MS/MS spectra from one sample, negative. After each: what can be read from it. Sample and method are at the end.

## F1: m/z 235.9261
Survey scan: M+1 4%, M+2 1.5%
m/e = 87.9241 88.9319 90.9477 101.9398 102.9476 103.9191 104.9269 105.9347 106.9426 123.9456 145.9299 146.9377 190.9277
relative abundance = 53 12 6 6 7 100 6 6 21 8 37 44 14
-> Likely inorganic or metal-containing ion. It comes off at 26.0 min. CE 30.

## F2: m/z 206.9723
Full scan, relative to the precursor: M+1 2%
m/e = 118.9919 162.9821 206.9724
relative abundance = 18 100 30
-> Likely inorganic or metal-containing ion. It comes off at 25.9 min. CE 30.

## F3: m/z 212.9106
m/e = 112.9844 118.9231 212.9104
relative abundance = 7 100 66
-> Likely inorganic or metal-containing ion. It comes off at 25.9 min. CE 30.

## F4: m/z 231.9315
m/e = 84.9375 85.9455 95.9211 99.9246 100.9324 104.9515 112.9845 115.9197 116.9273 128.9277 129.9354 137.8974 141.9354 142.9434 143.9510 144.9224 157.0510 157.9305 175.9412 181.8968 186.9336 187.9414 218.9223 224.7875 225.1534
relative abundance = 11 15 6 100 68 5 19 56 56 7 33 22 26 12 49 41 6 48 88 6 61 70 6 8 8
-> Likely inorganic or metal-containing ion. It comes off at 26.0 min. CE 30.

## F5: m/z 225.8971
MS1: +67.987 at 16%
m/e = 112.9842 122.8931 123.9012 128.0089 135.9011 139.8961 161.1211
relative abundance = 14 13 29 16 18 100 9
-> Likely inorganic or metal-containing ion. It comes off at 26.0 min. CE 30.

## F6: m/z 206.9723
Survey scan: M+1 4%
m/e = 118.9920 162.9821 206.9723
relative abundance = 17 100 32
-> Likely inorganic or metal-containing ion. A better scan would help confirm this. It comes off at 26.0 min. CE 30.

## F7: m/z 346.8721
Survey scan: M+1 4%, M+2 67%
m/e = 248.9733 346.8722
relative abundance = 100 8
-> Likely inorganic or metal-containing ion. It comes off at 26.0 min. CE 30.

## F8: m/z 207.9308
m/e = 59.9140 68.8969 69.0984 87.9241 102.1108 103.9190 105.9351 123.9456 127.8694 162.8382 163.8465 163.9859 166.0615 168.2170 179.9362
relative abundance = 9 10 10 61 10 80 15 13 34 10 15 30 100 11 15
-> Likely inorganic or metal-containing ion. It comes off at 26.0 min. CE 30.

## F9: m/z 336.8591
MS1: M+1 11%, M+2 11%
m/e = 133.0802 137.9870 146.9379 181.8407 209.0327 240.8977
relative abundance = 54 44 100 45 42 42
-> Likely inorganic or metal-containing ion. It comes off at 26.0 min. CE 30.

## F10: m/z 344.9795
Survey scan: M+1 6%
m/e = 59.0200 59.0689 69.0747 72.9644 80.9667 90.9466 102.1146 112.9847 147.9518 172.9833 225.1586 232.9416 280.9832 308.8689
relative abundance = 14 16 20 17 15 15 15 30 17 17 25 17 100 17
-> Likely inorganic or metal-containing ion. It comes off at 25.9 min. CE 30.

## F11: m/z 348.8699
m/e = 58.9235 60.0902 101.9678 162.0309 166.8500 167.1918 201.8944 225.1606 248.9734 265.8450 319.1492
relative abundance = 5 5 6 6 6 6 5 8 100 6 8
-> Likely inorganic or metal-containing ion. It comes off at 26.0 min. CE 30.

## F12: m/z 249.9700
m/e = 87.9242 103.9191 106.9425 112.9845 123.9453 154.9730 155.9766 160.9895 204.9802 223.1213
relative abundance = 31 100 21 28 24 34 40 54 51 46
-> Likely inorganic or metal-containing ion. The spectrum may be mixed. It comes off at 26.0 min. CE 30.

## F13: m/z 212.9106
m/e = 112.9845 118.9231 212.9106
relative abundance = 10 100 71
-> Likely inorganic or metal-containing ion. It comes off at 26.0 min. CE 30.

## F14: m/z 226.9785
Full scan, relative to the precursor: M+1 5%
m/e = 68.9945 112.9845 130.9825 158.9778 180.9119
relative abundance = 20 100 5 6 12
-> Likely inorganic or metal-containing ion. It comes off at 26.0 min. CE 30.

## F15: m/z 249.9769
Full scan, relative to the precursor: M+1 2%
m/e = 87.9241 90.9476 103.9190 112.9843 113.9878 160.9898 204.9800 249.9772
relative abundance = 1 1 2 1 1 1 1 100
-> Likely inorganic or metal-containing ion. It comes off at 26.0 min. CE 30.

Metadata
Mass spectrometer: Thermo Q Exactive HF-X Orbitrap
Preparation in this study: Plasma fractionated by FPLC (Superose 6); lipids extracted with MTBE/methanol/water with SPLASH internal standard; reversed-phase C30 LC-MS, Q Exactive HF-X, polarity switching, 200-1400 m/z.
Method: reversed phase C30, polarity switching
Run type: pooled QC
Sample: sample source: Plasma VLDL Fraction; material: Blood (plasma); chromatography: Reversed phase; Thermo Accucore C30 (150 x 2.1 mm, 2.6 µm)
Title: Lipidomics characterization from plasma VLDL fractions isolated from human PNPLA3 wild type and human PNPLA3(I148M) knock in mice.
